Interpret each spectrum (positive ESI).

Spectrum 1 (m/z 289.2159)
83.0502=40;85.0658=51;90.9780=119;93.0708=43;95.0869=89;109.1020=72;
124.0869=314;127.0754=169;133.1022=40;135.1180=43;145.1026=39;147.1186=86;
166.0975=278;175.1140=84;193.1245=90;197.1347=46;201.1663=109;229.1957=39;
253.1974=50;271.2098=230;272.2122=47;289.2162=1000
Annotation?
Tentative composition C19H29O2+. Observed at 5.2 min.

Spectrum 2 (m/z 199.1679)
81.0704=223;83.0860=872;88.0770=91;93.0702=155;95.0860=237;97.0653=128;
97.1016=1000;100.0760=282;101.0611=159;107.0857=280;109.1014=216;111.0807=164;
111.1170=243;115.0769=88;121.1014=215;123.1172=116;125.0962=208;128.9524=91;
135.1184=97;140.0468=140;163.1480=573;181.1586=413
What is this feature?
Likely formula C12H22O2 ([M+H]+, ion C12H23O2+). Observed at 5.2 min.
Peak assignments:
m/z 81.0704 C6H9+
m/z 83.0860 C6H11+
m/z 93.0702 C7H9+
m/z 95.0860 C7H11+
m/z 97.0653 C6H9O+
m/z 97.1016 C7H13+
m/z 107.0857 C8H11+ (C4H12O2 lost)
m/z 109.1014 C8H13+ (C4H10O2 lost)
m/z 111.0807 C7H11O+ (C5H12O lost)
m/z 111.1170 C8H15+ (C4H8O2 lost)
m/z 121.1014 C9H13+ (C3H10O2 lost)
m/z 123.1172 C9H15+ (C3H8O2 lost)
m/z 125.0962 C8H13O+ (C4H10O lost)
m/z 163.1480 C12H19+ (2 H2O lost)
m/z 181.1586 C12H21O+ (H2O lost)

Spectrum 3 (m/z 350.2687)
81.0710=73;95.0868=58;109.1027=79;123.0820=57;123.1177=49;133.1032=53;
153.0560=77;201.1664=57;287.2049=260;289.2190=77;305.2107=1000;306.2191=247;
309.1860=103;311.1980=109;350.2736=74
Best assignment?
Tentative composition C21H36NO3+. Observed at 5.2 min.
Peak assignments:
m/z 81.0710 C6H9+
m/z 123.1177 C9H15+
m/z 153.0560 C8H9O3+
m/z 305.2107 C19H29O3+ (C2H7N lost)
m/z 306.2191 C19H30O3+•
m/z 350.2736 C21H36NO3+ precursor
Candidates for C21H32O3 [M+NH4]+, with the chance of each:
oxymetholone, CC12CC(=CO)C(=O)CC1CCC1C2CCC2(C)C1CCC2(C)O (9%)
Alfaxalone, CC(=O)C1CCC2C3CCC4CC(O)CCC4(C)C3C(=O)CC12C (4%)
other (87%)

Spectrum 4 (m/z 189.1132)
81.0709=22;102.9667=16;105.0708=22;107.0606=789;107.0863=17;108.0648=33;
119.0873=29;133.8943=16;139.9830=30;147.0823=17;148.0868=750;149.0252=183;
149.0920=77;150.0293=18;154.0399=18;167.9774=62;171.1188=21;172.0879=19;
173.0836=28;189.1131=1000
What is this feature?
Tentative composition C10H13N4+. This spectrum alone may not be enough to confirm it. Observed at 5.2 min.
Peak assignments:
m/z 107.0606 C6H7N2+ (C4H6N2 lost)
m/z 148.0868 C8H10N3+ (C2H3N lost)
m/z 189.1131 C10H13N4+ precursor

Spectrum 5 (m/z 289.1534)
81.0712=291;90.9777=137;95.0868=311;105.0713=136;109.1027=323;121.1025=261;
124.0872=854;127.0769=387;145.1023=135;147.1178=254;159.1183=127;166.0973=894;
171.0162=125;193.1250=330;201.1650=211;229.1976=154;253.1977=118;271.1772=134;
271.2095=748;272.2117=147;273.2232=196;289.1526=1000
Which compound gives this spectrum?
By mass alone: 166.0973 C8H12N3O+, 147.1178 C11H15+, 124.0872 C6H10N3+. Observed at 5.2 min.

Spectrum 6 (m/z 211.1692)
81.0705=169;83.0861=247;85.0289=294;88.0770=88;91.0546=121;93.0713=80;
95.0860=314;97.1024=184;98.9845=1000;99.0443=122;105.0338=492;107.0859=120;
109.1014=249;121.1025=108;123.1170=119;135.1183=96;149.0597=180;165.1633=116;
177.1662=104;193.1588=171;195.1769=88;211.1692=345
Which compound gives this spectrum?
Likely formula C13H22O2 ([M+H]+, ion C13H23O2+). Observed at 5.2 min.

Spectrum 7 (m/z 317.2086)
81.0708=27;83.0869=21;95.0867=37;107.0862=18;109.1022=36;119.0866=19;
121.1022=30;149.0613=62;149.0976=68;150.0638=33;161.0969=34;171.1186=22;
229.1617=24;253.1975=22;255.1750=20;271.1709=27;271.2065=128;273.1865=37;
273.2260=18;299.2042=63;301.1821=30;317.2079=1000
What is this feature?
The ion is C18H30NaO3+. Another ion of the same compound would help confirm this. Observed at 5.2 min.

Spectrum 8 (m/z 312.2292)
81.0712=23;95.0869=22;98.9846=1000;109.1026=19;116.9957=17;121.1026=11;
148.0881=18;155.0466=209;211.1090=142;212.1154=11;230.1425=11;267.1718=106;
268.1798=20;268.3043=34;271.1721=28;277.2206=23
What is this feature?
Likely formula C14H31O4P ([M+NH4]+, ion C14H35NO4P+). Observed at 5.2 min.
Peak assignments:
m/z 98.9846 H4O4P+
m/z 155.0466 C4H12O4P+
m/z 211.1090 C8H20O4P+
m/z 267.1718 C12H28O4P+ (C2H7N lost)
Candidates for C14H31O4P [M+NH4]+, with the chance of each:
dibutyl hexyl phosphate, CCCCCCOP(=O)(OCCCC)OCCCC (11%)
butyl ethyl octyl phosphate, CCCCCCCCOP(=O)(OCC)OCCCC (4%)
other (85%)

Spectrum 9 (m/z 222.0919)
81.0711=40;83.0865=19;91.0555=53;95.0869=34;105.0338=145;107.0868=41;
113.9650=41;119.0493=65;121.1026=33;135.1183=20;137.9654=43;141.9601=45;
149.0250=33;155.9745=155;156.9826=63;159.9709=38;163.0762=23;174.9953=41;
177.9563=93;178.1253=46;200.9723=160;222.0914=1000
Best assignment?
Likely iron adduct ion: FeC8H22O3+. Observed at 5.2 min.

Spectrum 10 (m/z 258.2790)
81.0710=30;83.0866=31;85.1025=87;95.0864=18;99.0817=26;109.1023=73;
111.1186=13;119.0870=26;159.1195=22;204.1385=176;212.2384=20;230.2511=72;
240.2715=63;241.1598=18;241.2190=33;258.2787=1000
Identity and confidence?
Tentative composition C16H36NO+. Observed at 5.2 min.

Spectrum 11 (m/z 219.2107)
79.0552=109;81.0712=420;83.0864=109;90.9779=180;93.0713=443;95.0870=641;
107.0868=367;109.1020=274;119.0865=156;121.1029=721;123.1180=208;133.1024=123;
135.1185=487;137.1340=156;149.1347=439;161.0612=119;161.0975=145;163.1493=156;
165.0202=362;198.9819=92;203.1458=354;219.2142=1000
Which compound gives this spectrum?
The ion is C16H27+. This scan alone may not settle the call. Observed at 5.2 min.

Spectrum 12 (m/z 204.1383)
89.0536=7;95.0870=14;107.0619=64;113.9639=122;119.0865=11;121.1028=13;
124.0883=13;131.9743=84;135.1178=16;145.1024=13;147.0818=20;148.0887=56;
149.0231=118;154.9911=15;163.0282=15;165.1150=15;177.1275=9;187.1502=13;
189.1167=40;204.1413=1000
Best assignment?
By mass alone: 135.1178 C10H15+, 119.0865 C9H11+. Observed at 5.2 min.

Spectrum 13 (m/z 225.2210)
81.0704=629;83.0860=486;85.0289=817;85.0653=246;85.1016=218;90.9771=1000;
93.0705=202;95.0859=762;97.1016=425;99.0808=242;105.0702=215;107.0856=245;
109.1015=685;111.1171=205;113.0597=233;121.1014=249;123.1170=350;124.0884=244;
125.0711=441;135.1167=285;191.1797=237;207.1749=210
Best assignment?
Likely formula C15H28O ([M+H]+, ion C15H29O+). Observed at 5.3 min.
Peak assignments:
m/z 81.0704 C6H9+
m/z 83.0860 C6H11+
m/z 85.0653 C5H9O+
m/z 85.1016 C6H13+
m/z 93.0705 C7H9+
m/z 95.0859 C7H11+
m/z 97.1016 C7H13+
m/z 99.0808 C6H11O+
m/z 107.0856 C8H11+
m/z 109.1015 C8H13+
m/z 111.1171 C8H15+
m/z 121.1014 C9H13+
m/z 123.1170 C9H15+
m/z 191.1797 C14H23+ (CH6O lost)
Candidates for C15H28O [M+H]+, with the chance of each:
Cyclopentadecanone, O=C1CCCCCCCCCCCCCC1 (9%)
Pentadec-8-en-2-one, CCCCCCC=CCCCCCC(C)=O (3%)
other (88%)

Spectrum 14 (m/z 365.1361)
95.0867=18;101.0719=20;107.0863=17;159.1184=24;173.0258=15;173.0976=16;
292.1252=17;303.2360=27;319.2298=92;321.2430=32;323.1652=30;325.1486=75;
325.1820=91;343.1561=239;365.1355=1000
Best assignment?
Tentative composition C20H22NaO5+. This scan alone may not settle the call. Observed at 5.3 min.

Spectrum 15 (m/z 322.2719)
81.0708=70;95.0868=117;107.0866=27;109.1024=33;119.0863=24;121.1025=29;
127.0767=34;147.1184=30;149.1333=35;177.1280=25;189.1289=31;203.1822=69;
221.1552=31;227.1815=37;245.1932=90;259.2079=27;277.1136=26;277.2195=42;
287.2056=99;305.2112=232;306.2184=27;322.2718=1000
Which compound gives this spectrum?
The ion is C18H37NNaO2+. Another ion of the same compound would help confirm this. Observed at 5.3 min.

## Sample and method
Organism: Homo sapiens
Instrument: Q Exactive
Preparation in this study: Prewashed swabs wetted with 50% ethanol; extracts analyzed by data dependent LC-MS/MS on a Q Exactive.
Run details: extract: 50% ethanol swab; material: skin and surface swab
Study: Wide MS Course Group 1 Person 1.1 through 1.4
